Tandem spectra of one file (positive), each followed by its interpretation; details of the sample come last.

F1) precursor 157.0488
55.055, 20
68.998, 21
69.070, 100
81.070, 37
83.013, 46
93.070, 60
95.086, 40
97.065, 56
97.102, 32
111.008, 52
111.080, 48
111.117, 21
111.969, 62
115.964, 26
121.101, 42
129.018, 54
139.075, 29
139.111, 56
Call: The ion is C7H9O4+. A better scan would help confirm this. RT 1.8 min.

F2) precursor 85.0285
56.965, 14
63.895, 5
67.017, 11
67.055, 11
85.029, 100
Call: The ion is C4H5O2+. A better scan would help confirm this. RT 1.8 min.

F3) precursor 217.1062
55.055, 8 <C4H7+ loss of C6H10O5>
57.070, 7 <C4H9+ loss of C6H8O5>
69.070, 100 <C5H9+ loss of C5H8O5>
83.050, 13 <C5H7O+ loss of C5H10O4>
83.086, 6 <C6H11+ loss of C4H6O5>
84.960, 4
89.060, 15 <C4H9O2+ loss of C6H8O3>
101.060, 8 <C5H9O2+ loss of C5H8O3>
111.044, 37 <C6H7O2+ loss of C4H10O3>
111.117, 58 <C8H15+ loss of C2H2O5>
113.964, 11
155.070, 64 <C8H11O3+ loss of C2H6O2>
158.938, 4
173.080, 71 <C8H13O4+ loss of C2H4O>
176.948, 10
181.953, 13
199.964, 9
217.106, 48 <C10H17O5+ precursor>
Call: Likely formula C10H16O5 ([M+H]+, ion C10H17O5+). RT 1.8 min.
Possible structures (probability): Lactone G (AA-DEG), O=C1CCCCC(=O)OCCOCCO1 as [M+H]+ (30%); bis(2-hydroxyethyl) hexanedioate, O=C(CCCCC(=O)OCCO)OCCO as [M+H-H2O]+ (10%); 6-[2-(2-hydroxyethoxy)ethoxy]-6-oxohexanoic acid, O=C(O)CCCCC(=O)OCCOCCO as [M+H-H2O]+ (3%); none of these (57%)

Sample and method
Listed for the study as a whole: Bacteria, Fungi
Instrument: Q Exactive Plus
Study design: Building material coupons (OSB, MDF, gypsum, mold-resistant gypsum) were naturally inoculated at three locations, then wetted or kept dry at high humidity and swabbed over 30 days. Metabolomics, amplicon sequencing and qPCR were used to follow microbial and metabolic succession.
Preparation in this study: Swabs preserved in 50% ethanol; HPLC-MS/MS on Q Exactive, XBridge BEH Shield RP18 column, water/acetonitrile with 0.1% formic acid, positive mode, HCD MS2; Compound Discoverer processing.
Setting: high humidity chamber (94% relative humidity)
Material: building material coupon swab
Data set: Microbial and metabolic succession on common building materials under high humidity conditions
Tags: metabolomics, built environment
